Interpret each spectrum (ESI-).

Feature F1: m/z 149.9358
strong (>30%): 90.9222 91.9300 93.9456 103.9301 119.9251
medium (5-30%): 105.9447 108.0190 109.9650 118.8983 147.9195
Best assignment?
Reads as inorganic or metal-containing ion. RT = 28.6 min Collision energy 21.5.

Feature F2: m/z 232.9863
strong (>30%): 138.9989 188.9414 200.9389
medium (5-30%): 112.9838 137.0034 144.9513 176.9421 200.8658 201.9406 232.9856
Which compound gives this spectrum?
Reads as inorganic or metal-containing ion. The spectrum may be mixed. RT = 28.7 min Collision energy 21.5.

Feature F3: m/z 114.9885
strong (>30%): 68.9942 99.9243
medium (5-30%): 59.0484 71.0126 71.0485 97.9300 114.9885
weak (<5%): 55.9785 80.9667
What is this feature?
Reads as inorganic or metal-containing ion. This scan alone may not settle the call. The spectrum may be mixed. RT = 28.7 min Collision energy 21.5.

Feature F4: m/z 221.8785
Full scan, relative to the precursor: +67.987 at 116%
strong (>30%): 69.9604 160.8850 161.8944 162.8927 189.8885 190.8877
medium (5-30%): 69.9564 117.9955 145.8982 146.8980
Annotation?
Reads as inorganic or metal-containing ion. RT = 28.7 min Collision energy 21.5.

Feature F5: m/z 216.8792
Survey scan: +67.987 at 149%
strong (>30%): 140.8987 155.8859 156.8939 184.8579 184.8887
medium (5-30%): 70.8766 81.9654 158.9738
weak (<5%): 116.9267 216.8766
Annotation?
Reads as inorganic or metal-containing ion. RT = 28.7 min Collision energy 21.5.

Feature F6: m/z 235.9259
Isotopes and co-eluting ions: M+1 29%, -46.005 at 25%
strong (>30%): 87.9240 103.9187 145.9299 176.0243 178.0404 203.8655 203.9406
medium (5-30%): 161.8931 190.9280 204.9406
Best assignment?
Reads as inorganic or metal-containing ion. RT = 28.7 min Collision energy 21.5.

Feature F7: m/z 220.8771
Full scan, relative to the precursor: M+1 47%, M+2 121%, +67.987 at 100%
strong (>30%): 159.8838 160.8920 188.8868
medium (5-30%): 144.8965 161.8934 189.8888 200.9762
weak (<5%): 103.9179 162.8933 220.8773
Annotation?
Reads as inorganic or metal-containing ion. RT = 28.7 min Collision energy 21.5.

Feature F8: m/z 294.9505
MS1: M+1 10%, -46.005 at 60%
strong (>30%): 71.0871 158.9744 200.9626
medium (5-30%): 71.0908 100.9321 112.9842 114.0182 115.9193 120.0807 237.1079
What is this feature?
Reads as inorganic or metal-containing ion. RT = 28.7 min Collision energy 21.5.

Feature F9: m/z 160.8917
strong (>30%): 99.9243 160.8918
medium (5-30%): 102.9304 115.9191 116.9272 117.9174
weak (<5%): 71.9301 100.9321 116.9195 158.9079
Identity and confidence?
Reads as inorganic or metal-containing ion. The spectrum may be mixed. RT = 28.6 min Collision energy 21.5.

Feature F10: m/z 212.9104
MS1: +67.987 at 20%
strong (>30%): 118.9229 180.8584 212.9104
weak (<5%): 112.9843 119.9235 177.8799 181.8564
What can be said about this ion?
Reads as inorganic or metal-containing ion. RT = 28.7 min Collision energy 21.5.

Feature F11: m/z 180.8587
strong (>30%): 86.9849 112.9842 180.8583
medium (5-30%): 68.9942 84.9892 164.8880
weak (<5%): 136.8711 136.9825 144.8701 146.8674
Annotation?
Reads as inorganic or metal-containing ion. The spectrum may be mixed. RT = 28.6 min Collision energy 21.5.

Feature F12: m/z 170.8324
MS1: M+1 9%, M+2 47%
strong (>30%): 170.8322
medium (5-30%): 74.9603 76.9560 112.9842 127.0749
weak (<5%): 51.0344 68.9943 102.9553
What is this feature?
Reads as inorganic or metal-containing ion. RT = 28.6 min Collision energy 21.5.

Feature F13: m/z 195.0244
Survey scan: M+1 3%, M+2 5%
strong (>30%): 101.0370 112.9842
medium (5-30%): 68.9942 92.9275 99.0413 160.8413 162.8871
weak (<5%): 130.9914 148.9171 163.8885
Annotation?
Reads as inorganic or metal-containing ion. RT = 28.6 min Collision energy 21.5.

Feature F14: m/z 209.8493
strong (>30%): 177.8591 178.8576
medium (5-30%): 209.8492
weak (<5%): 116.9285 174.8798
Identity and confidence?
Reads as inorganic or metal-containing ion. RT = 28.7 min Collision energy 21.5.

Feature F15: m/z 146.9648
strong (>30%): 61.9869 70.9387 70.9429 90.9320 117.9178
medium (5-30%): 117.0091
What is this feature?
Reads as inorganic or metal-containing ion. The spectrum may be mixed. RT = 28.6 min Collision energy 21.5.

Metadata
Species: Solanum lycopersicum
MS platform: Thermo Q Exactive Plus Orbitrap
Material: roots
Treatment: hypoxia (48 h waterlogging)
Extract: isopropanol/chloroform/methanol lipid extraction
Strain: Moneymaker
Method: C30 reversed phase, negative mode
This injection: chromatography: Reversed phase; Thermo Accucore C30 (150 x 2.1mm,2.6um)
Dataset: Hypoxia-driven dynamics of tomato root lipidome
